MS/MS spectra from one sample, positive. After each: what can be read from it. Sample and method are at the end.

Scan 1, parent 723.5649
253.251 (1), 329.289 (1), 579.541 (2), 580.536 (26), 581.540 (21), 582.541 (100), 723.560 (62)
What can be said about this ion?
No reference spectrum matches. Candidate ion formulas, none certain: C38H80N2O8P+ (96% of fragment height). RT = 436 s

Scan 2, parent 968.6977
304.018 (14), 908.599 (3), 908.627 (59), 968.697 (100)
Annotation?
Probably Hex2Cer 40:1;O2, C52H99NO13, as [M+Na]+. Another ion of the same compound would help confirm this. RT = 458 s

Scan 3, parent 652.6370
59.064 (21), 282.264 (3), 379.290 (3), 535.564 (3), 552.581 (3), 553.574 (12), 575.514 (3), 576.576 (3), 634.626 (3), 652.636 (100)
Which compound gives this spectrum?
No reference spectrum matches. Formula: undetermined. Neutral losses: H2O to 634.626. RT = 478 s

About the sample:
Sample origin: Homo sapiens
Sample: method: reversed-phase LC-MS, positive mode, QTOF; material: plasma; clinical group: scleroderma with PAH; treatment: peak exercise
Data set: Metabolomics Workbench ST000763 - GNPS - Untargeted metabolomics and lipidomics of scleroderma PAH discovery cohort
